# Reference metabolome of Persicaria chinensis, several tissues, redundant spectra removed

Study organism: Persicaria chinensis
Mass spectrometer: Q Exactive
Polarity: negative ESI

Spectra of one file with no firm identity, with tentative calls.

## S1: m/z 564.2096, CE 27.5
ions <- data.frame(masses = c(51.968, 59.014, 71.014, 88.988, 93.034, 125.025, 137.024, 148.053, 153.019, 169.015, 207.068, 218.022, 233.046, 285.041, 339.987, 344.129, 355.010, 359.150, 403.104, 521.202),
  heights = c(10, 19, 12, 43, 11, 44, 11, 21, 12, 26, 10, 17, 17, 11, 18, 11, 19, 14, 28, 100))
Low-mass fragments fit 125.025 C6H5O3-, 93.034 C6H5O-, 71.014 C3H3O2-, 59.014 C2H3O2-.

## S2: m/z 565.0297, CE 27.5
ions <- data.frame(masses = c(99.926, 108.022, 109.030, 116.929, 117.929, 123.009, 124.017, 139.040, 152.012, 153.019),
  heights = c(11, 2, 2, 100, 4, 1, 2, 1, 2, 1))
Reads as inorganic or metal-containing ion. (p = 0.80)

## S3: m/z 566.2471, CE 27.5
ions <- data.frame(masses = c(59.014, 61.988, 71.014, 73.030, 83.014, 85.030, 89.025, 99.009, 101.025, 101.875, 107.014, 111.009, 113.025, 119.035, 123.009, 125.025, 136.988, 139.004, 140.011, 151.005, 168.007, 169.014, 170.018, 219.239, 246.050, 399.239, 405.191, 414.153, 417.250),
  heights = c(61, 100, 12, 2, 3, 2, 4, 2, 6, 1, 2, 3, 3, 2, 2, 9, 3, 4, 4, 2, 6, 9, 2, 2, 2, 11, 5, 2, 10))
Tentative composition C24H40NO14-. (p = 0.51).
Fragment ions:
417.250 C21H37O8-
399.239 C21H35O7-
169.014 C7H5O5-
125.025 C6H5O3-
101.025 C4H5O3-
71.014 C3H3O2-
59.014 C2H3O2-

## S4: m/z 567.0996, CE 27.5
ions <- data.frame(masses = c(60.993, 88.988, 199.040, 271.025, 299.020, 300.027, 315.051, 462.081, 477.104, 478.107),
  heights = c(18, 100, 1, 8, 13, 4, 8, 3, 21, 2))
Tentative composition C24H23O16-. (p = 0.66).
Fragment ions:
477.104 C22H21O12-
315.051 C16H11O7-
88.988 C2HO4-
60.993 CHO3-

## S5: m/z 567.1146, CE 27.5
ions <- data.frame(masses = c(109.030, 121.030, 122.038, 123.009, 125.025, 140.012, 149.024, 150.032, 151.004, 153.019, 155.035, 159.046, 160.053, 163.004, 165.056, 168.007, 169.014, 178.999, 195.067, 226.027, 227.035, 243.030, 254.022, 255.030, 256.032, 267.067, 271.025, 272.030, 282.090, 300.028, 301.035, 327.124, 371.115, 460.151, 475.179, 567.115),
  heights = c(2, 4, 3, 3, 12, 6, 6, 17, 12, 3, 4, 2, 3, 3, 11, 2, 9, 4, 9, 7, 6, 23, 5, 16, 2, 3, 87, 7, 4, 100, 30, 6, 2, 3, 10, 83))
Tentatively O=C(OC1C(Oc2c(-c3ccc(O)c(O)c3)oc3cc(O)cc(O)c3c2=O)OC(CO)C(O)C1O)c1ccccc1 or a related isomer (C28H24O13, [M-H]-). (p = 0.53).
Fragment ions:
567.115 precursor
301.035 C15H9O7-
300.028 C15H8O7-•
243.030 C13H7O5-
227.035 C13H7O4-
195.067 C10H11O4-
169.014 C7H5O5-
165.056 C9H9O3-
150.032 C8H6O3-•
149.024 C8H5O3-
125.025 C6H5O3-
Structure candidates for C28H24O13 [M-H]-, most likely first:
O=C(OCC1OC(Oc2c(-c3ccc(O)c(O)c3)oc3cc(O)cc(O)c3c2=O)C(O)C(O)C1O)c1ccccc1 (0.30)
O=C(OC1C(Oc2c(-c3ccc(O)c(O)c3)oc3cc(O)cc(O)c3c2=O)OC(CO)C(O)C1O)c1ccccc1 (0.11)
O=C(OC1C(CO)OC(Oc2c(-c3ccc(O)c(O)c3)oc3cc(O)cc(O)c3c2=O)C(O)C1O)c1ccccc1 (in silico) (0.03)
not listed (0.56)

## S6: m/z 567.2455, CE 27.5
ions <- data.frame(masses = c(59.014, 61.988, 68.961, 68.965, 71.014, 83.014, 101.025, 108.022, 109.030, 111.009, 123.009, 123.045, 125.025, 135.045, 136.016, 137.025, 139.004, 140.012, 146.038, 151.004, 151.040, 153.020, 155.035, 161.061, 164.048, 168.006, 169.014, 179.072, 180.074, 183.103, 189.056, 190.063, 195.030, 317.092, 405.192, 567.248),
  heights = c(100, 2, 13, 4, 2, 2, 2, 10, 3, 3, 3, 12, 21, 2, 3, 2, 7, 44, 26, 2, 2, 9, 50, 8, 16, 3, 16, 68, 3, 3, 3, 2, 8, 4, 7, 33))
Tentative composition C28H39O12-. (p = 0.77).
Fragment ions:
567.248 precursor
405.192 C22H29O7-
195.030 C9H7O5-
179.072 C10H11O3-
169.014 C7H5O5-
164.048 C9H8O3-•
161.061 C10H9O2-
155.035 C7H7O4-
153.020 C7H5O4-
146.038 C9H6O2-•
140.012 C6H4O4-•
125.025 C6H5O3-
123.045 C7H7O2-
59.014 C2H3O2-

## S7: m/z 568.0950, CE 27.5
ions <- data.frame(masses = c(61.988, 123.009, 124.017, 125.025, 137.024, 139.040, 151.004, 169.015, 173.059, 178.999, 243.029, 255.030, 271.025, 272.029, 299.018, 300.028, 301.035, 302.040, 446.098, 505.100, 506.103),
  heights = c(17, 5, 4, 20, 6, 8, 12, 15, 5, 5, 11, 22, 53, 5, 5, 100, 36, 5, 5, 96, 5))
Tentative formulas, best first: C15H28N3O16P2- (100% of fragment height). Assuming C15H28N3O16P2-: peaks explained: 446.098 C14H26NO11P2-, 299.018 C8H12O10P-, 173.059 C4H14O5P-, 169.015 C7H5O5-, 139.040 C7H7O3-, 137.024 C7H5O3-, 125.025 C6H5O3-, 124.017 C2H7NO3P-.

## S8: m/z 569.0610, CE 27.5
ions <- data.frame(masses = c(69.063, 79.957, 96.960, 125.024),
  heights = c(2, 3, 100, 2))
Reads as inorganic or metal-containing ion. (p = 0.65)

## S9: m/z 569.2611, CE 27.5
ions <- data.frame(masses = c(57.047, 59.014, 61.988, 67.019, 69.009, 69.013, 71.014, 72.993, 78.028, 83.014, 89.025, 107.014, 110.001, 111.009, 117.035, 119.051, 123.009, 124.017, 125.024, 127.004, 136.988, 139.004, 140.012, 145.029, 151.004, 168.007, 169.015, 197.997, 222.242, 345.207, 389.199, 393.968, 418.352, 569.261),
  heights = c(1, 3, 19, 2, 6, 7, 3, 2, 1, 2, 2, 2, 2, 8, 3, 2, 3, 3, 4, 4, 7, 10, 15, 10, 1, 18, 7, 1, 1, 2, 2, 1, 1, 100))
Tentative composition C28H41O12-. (p = 0.57).
Fragment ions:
569.261 precursor
389.199 C22H29O6-
345.207 C21H29O4-
169.015 C7H5O5-
168.007 C7H4O5-•
145.029 C9H5O2-
140.012 C6H4O4-•
127.004 C5H3O4-
125.024 C6H5O3-
124.017 C6H4O3-•
119.051 C8H7O-
117.035 C8H5O-
111.009 C5H3O3-
89.025 C3H5O3-
83.014 C4H3O2-
72.993 C2HO3-
71.014 C3H3O2-
67.019 C4H3O-
59.014 C2H3O2-

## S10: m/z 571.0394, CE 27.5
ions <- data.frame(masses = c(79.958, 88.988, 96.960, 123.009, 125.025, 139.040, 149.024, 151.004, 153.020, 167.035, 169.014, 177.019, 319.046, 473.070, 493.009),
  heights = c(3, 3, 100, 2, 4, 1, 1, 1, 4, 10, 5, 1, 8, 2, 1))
Tentative formulas, best first: C22H19O16S- (96% of fragment height). The first would be C22H20O16S as [M-H]-. Assuming C22H19O16S-: fragments: 319.046 C15H11O8-, 169.014 C7H5O5-, 167.035 C8H7O4-, 153.020 C7H5O4-, 125.025 C6H5O3-, 96.960 HO4S-.

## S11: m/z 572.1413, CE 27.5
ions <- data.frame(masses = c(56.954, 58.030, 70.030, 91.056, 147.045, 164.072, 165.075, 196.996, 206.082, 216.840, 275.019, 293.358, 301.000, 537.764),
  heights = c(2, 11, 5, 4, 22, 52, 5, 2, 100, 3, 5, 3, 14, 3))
Low-mass fragments fit 58.030 C2H4NO-. Tentative formulas, best first: C19H30N3O15S- (86% of fragment height).

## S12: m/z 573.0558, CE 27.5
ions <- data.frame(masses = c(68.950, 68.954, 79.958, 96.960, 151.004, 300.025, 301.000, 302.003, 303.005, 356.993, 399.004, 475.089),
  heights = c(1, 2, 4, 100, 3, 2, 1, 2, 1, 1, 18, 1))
Tentative formulas, best first: C22H21O16S- (82% of fragment height). The first would be C22H22O16S as [M-H]-. Assuming C22H21O16S-: peaks explained: 399.004 C15H11O11S-, 96.960 HO4S-.

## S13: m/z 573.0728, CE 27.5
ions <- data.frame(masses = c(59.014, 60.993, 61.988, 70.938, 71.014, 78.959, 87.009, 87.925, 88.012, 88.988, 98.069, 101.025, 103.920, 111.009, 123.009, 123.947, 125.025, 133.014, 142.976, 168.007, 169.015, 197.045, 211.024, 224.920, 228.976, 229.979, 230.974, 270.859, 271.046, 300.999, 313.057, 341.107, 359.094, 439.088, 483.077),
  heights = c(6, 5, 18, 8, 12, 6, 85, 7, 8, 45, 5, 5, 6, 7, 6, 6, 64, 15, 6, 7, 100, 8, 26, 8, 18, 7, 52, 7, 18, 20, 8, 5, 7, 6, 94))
Low-mass fragments fit 125.025 C6H5O3-, 111.009 C5H3O3-, 87.009 C3H3O3-, 71.014 C3H3O2-, 59.014 C2H3O2-. Tentative formulas, best first: C16H22N4O17P- (89% of fragment height).

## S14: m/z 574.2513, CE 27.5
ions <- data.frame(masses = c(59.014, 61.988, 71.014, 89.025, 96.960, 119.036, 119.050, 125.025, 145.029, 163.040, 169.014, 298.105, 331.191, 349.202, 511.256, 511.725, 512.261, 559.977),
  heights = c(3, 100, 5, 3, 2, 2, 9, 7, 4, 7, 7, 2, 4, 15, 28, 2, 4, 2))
Tentative formulas, best first: C26H40NO13- (83% of fragment height). Assuming C26H40NO13-: fragment formulas: 349.202 C20H29O5-, 169.014 C7H5O5-, 163.040 C9H7O3-, 145.029 C9H5O2-, 125.025 C6H5O3-, 119.050 C8H7O-, 71.014 C3H3O2-.

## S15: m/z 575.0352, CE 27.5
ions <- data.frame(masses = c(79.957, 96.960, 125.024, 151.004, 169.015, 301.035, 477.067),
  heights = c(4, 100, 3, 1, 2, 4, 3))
Reads as inorganic or metal-containing ion. (p = 0.80)
